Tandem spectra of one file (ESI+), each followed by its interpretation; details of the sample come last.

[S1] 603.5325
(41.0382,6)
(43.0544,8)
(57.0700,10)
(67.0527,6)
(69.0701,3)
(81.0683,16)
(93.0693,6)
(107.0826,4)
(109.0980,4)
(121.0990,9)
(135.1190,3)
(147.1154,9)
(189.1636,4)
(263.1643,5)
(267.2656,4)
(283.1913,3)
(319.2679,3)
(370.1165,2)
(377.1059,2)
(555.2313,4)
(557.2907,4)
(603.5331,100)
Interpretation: Ion formula probably C39H71O4+. Elutes at 852 s.

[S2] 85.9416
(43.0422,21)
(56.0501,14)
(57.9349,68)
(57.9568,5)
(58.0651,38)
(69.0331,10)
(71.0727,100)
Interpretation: Unknown. Elutes at 881 s.

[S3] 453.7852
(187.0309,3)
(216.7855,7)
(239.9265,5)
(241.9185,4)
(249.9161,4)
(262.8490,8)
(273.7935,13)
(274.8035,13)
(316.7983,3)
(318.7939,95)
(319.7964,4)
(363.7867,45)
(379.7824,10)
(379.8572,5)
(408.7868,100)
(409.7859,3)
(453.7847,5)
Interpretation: Reads as inorganic or metal-containing ion. Elutes at 885 s.

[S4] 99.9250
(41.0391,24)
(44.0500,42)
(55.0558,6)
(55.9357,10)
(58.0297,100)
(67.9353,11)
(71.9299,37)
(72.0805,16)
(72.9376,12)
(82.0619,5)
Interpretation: Neutral losses: CO to 71.9299. Elutes at 898 s.

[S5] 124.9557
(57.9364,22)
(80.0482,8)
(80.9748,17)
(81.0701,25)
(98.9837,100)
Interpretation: Reads as inorganic or metal-containing ion. This scan alone may not settle the call. Elutes at 922 s.

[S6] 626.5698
(43.0182,14) <C2H3O+>
(57.0705,4) <C4H9+>
(83.0856,25) <C6H11+>
(86.0963,20)
(91.0544,8) <C7H7+>
(95.0876,6)
(122.0471,11)
(123.0786,10)
(203.1837,4)
(218.9170,20)
(226.9515,5)
(267.2662,9) <C18H35O+>
(269.2306,6)
(339.2871,10) <C21H39O3+>
(341.3075,100) <C24H39N+•>
(387.8623,10)
(411.3413,9)
(437.3526,14)
(438.3575,10)
(447.9055,6)
(553.1502,6)
(604.5248,8)
Interpretation: Ion formula probably C38H76NO5+. Elutes at 944 s.

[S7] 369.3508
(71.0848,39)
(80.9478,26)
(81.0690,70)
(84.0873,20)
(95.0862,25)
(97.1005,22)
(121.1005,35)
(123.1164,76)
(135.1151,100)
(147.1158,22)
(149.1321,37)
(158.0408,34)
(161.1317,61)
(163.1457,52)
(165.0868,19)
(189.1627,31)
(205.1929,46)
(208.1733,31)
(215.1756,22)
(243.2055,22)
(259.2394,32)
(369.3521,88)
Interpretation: Composition C27H45+; not identified further. Elutes at 945 s.

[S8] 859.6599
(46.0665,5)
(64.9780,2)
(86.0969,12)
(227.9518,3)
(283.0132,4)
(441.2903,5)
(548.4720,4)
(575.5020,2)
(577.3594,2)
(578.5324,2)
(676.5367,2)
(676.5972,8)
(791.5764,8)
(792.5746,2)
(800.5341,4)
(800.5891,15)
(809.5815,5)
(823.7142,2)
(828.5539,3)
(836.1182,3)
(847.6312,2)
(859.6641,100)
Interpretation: Neutral losses: C3H9N to 800.5891. Small ions: 86.0969 C5H12N+. Possible markers: 86.0969 (leucine or isoleucine immonium). Elutes at 945 s.

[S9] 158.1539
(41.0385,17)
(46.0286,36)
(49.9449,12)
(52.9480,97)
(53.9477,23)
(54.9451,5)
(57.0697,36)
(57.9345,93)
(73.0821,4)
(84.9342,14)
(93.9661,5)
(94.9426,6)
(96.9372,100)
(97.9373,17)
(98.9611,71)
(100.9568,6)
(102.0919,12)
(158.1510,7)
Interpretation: Ion formula probably C9H20NO+. The call may need more than this one scan. Some main peaks are unassigned, so the spectrum may be mixed. Elutes at 951 s.

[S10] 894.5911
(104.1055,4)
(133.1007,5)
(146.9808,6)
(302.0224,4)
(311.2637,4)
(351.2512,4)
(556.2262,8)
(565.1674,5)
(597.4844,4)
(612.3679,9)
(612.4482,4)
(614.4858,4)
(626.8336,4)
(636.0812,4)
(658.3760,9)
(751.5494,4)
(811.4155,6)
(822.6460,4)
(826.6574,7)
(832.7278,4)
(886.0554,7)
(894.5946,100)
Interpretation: Small ions: 133.1007 C10H13+. Elutes at 956 s.

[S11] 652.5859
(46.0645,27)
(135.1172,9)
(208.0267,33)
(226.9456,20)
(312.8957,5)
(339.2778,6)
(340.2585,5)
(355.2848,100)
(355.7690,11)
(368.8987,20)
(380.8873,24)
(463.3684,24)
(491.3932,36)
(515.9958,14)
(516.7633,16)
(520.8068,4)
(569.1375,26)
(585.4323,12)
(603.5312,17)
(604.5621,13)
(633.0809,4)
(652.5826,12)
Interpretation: Small ions: 135.1172 C10H15+, 46.0645 C2H8N+. Elutes at 958 s.

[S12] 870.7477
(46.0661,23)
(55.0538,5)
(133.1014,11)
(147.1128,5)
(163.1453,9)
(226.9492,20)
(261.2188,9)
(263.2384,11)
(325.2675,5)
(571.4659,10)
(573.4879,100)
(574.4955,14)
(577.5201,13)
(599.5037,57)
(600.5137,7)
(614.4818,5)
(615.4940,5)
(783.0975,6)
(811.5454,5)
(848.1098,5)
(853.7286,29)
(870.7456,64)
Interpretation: Small ions: 133.1014 C10H13+, 55.0538 C4H7+, 46.0661 C2H8N+. Elutes at 959 s.

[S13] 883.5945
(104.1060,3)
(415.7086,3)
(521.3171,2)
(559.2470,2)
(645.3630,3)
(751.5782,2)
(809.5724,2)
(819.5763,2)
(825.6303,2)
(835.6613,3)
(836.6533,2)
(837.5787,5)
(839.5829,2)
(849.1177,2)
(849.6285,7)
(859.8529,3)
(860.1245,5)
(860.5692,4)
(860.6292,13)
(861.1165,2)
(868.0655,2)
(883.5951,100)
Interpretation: Neutral losses: CH2O2 + H2O to 819.5763. Small ions: 104.1060 C5H14NO+. Possible markers: 104.1060 (choline). Elutes at 970 s.

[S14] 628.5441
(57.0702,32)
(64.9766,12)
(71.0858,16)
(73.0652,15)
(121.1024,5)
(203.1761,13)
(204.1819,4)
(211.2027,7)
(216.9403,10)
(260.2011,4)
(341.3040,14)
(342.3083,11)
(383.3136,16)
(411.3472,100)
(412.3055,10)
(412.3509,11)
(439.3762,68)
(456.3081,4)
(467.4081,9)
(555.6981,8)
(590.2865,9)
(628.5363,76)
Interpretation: Small ions: 71.0858 C5H11+, 57.0702 C4H9+. Elutes at 993 s.

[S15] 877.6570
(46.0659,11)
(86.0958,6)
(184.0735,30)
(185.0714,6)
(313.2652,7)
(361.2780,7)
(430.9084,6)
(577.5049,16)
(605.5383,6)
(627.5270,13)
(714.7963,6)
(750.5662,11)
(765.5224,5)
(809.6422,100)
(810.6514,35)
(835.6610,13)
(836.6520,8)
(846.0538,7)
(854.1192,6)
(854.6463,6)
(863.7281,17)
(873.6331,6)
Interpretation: Small ions: 86.0958 C5H12N+, 46.0659 C2H8N+. Elutes at 994 s.

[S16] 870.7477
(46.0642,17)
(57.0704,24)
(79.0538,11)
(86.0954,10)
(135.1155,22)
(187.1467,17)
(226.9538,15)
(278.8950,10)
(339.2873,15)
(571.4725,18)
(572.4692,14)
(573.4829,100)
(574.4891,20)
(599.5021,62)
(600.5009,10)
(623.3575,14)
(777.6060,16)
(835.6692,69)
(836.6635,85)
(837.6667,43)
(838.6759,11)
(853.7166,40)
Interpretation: Neutral losses: NH3 to 853.7166. Small ions: 86.0954 C5H12N+, 79.0538 C6H7+, 57.0704 C4H9+, 46.0642 C2H8N+. Elutes at 996 s.

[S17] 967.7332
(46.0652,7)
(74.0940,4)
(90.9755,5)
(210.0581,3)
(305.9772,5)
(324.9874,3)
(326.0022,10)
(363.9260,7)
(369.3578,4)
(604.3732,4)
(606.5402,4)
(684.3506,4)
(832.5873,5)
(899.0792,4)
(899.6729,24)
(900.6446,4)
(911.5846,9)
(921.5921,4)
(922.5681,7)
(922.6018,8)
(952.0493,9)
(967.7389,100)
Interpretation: Neutral losses: C5H8 to 899.6729. Small ions: 46.0652 C2H8N+. Elutes at 1006 s.

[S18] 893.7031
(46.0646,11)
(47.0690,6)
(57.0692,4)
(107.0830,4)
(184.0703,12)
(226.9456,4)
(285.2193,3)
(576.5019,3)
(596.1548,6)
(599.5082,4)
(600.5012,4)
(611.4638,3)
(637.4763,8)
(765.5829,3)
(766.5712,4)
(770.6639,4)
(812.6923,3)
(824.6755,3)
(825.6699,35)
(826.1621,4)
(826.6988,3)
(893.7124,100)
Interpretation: Small ions: 57.0692 C4H9+, 46.0646 C2H8N+. Elutes at 1023 s.

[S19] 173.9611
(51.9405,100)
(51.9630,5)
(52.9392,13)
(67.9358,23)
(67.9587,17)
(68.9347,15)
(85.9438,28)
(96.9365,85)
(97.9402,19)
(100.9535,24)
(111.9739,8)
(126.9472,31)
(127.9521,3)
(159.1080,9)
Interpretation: Reads as inorganic or metal-containing ion. Elutes at 1024 s.

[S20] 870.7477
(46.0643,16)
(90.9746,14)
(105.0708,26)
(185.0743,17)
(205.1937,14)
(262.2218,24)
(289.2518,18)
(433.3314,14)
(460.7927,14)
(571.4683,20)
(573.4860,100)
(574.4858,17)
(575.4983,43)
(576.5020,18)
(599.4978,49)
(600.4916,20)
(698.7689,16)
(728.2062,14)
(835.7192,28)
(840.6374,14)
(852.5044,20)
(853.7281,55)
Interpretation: Small ions: 105.0708 C8H9+, 46.0643 C2H8N+. Elutes at 1036 s.

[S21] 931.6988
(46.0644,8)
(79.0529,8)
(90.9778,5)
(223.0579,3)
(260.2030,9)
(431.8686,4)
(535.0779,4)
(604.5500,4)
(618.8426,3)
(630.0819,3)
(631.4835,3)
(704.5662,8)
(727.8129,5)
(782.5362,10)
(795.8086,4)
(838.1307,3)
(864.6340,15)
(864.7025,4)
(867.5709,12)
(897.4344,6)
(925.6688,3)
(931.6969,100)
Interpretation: Small ions: 46.0644 C2H8N+. Elutes at 1037 s.

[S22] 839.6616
(86.0947,28)
(127.0009,12)
(177.8762,9)
(184.0717,41) <C5H15NO4P+>
(208.0938,28)
(226.9510,18)
(272.0679,13) <C11H15NO5P+>
(431.9091,28)
(541.3820,14)
(566.5298,44) <C39H68NO+>
(567.8965,13)
(582.4443,26) <C30H65NO7P+>
(656.5114,30)
(656.6172,14)
(657.5767,8)
(673.8246,32)
(680.4495,8)
(753.7276,20)
(780.6164,100) <C45H85N2O6P+•>
(791.3790,14)
(793.8167,8)
(806.1597,29)
Interpretation: A weak lead: PC O-40:5, C48H88NO7P, [M+NH4]+. Elutes at 1042 s.

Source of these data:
Sample origin: Homo sapiens
MS platform: 6545 Q-TOF LC/MS
Study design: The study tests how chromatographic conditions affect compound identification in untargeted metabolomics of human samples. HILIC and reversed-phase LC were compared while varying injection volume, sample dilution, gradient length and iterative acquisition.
Dose: 5 uL injection
Method: reversed-phase LC
Project: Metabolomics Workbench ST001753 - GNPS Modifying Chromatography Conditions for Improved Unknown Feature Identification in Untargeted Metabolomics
